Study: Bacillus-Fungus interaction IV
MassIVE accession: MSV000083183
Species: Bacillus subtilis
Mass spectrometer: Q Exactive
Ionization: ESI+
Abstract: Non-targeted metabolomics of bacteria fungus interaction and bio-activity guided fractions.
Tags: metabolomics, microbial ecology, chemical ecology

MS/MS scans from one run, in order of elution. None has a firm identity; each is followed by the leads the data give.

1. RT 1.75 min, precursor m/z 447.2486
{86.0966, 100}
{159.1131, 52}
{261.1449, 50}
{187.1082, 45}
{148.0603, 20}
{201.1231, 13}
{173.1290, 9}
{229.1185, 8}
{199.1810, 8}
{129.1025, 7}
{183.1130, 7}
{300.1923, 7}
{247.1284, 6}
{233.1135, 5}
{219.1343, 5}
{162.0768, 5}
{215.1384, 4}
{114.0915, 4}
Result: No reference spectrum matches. Formula candidates: C24H35N2O6+ (score 0.28, explains 100%). Fragments with one fitting formula: 173.1290 C8H17N2O2+, 159.1131 C7H15N2O2+, 129.1025 C6H13N2O+, 86.0966 C5H12N+. Possible markers: 86.0966 (leucine or isoleucine immonium).

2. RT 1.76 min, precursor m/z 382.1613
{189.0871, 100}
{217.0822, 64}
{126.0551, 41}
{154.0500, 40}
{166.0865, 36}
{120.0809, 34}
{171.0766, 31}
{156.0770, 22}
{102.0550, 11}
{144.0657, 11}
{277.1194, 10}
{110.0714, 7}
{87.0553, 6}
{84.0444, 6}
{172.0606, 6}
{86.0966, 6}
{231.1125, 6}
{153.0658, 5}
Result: [M+H]+ of C17H23N3O7; probably Ser-Glu-Phe, NC(CO)C(=O)NC(CCC(=O)O)C(=O)NC(Cc1ccccc1)C(=O)O or a near isomer.
Chance of each structure for C17H23N3O7 [M+H]+: Ser-Glu-Phe, NC(CO)C(=O)NC(CCC(=O)O)C(=O)NC(Cc1ccccc1)C(=O)O (75%); none of these (25%)
Peaks: 84.0444 C4H6NO+; 86.0966 C5H12N+; 87.0553 C3H7N2O+; 102.0550 C4H8NO2+; 110.0714 C5H8N3+; 120.0809 C8H10N+; 126.0551 C6H8NO2+; 144.0657 C6H10NO3+; 153.0658 C7H9N2O2+; 154.0500 C7H8NO3+; 156.0770 C6H10N3O2+; 166.0865 C9H12NO2+; 171.0766 C7H11N2O3+; 172.0606 C7H10NO4+; 189.0871 C7H13N2O4+ loss of C10H11NO3; 217.0822 C8H13N2O5+ loss of C9H11NO2; 231.1125 C13H15N2O2+ loss of C4H9NO5; 277.1194 C14H17N2O4+ loss of C3H7NO3

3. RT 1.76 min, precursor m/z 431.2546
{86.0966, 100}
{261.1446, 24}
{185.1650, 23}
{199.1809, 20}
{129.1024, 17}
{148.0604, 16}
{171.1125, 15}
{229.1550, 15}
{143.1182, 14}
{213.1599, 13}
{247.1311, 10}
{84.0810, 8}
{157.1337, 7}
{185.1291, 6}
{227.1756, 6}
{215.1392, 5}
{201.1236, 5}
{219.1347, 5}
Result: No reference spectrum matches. Formula candidates: C24H35N2O5+ (score 0.73, explains 96%). Assuming C24H35N2O5+: peaks explained: 261.1446 C11H21N2O5+, 229.1550 C11H21N2O3+, 227.1756 C12H23N2O2+, 219.1347 C9H19N2O4+, 215.1392 C10H19N2O3+, 213.1599 C11H21N2O2+, 201.1236 C9H17N2O3+, 199.1809 C11H23N2O+, 185.1650 C10H21N2O+, 185.1291 C9H17N2O2+, 171.1125 C8H15N2O2+, 157.1337 C8H17N2O+, 148.0604 C5H10NO4+, 143.1182 C7H15N2O+, 129.1024 C6H13N2O+, 86.0966 C5H12N+, 84.0810 C5H10N+.

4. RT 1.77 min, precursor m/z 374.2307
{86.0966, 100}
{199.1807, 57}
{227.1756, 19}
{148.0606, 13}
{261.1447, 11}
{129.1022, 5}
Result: [M+H]+ of C17H31N3O6; a weak lead is Ile-Ile-Glu, CCC(C)C(N)C(=O)NC(C(=O)NC(CCC(=O)O)C(=O)O)C(C)CC or something close to it.
Chance of each structure for C17H31N3O6 [M+H]+: Ile-Ile-Glu, CCC(C)C(N)C(=O)NC(C(=O)NC(CCC(=O)O)C(=O)O)C(C)CC (16%); Leu-Leu-Glu, CC(C)CC(N)C(=O)NC(CC(C)C)C(=O)NC(CCC(=O)O)C(=O)O (10%); Ile-Leu-Glu, CCC(C)C(N)C(=O)NC(CC(C)C)C(=O)NC(CCC(=O)O)C(=O)O (7%); Leu-Ile-Glu, CCC(C)C(NC(=O)C(N)CC(C)C)C(=O)NC(CCC(=O)O)C(=O)O (5%); none of these (62%)
Peaks: 86.0966 C5H12N+; 129.1022 C6H13N2O+; 148.0606 C5H10NO4+; 199.1807 C11H23N2O+ loss of C6H9NO5; 227.1756 C12H23N2O2+ loss of C5H9NO4; 261.1447 C11H21N2O5+ loss of C6H11NO

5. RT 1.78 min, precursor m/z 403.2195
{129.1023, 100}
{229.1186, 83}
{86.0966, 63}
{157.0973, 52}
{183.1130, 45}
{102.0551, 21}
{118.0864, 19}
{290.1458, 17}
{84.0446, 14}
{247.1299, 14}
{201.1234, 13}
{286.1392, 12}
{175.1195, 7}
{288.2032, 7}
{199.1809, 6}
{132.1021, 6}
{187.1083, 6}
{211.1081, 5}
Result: Ion C17H31N4O7+, likely [M+H]+ of C17H30N4O7; structure open. This scan alone may not settle the call.
Peaks: 84.0446 C4H6NO+; 86.0966 C5H12N+; 102.0551 C4H8NO2+; 118.0864 C5H12NO2+; 129.1023 C6H13N2O+; 132.1021 C6H14NO2+; 157.0973 C7H13N2O2+; 175.1195 C6H15N4O2+; 183.1130 C9H15N2O2+; 187.1083 C8H15N2O3+; 199.1809 C11H23N2O+; 201.1234 C9H17N2O3+; 211.1081 C10H15N2O3+ loss of C7H16N2O4; 229.1186 C10H17N2O4+ loss of C7H14N2O3; 247.1299 C10H19N2O5+ loss of C7H12N2O2; 286.1392 C12H20N3O5+ loss of C5H11NO2

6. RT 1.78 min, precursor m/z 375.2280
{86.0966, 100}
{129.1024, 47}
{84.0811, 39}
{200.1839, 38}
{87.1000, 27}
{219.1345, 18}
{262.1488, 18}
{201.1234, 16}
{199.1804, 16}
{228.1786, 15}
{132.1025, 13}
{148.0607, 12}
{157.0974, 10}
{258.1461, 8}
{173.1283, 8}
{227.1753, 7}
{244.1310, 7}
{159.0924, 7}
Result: Tentative composition C21H31N2O4+.
Peaks: 84.0811 C5H10N+; 86.0966 C5H12N+; 129.1024 C6H13N2O+; 132.1025 C6H14NO2+; 148.0607 C5H10NO4+; 157.0974 C7H13N2O2+; 159.0924 C10H11N2+; 173.1283 C8H17N2O2+; 199.1804 C11H23N2O+ loss of C10H8O3; 201.1234 C9H17N2O3+ loss of C12H14O; 219.1345 C9H19N2O4+ loss of C12H12; 227.1753 C12H23N2O2+ loss of C9H8O2

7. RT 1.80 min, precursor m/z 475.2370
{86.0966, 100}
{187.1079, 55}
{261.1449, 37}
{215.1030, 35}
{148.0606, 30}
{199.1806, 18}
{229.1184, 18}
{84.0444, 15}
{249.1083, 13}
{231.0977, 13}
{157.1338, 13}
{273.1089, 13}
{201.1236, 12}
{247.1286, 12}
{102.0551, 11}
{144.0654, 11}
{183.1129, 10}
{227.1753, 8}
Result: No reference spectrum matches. No confident formula. Fragments with one fitting formula: 157.1338 C8H17N2O+, 144.0654 C6H10NO3+, 102.0551 C4H8NO2+, 86.0966 C5H12N+, 84.0444 C4H6NO+. Possible markers: 86.0966 (leucine or isoleucine immonium).

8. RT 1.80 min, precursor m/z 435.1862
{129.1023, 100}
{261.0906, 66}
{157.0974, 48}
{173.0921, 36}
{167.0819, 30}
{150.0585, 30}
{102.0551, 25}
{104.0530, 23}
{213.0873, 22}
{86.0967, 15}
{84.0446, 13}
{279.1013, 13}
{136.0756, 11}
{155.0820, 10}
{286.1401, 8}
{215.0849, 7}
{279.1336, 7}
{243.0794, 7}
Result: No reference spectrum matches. No confident formula. Fragments with one fitting formula: 173.0921 C7H13N2O3+, 167.0819 C8H11N2O2+, 157.0974 C7H13N2O2+, 155.0820 C7H11N2O2+, 136.0756 C8H10NO+, 129.1023 C6H13N2O+, 102.0551 C4H8NO2+, 86.0967 C5H12N+, 84.0446 C4H6NO+.
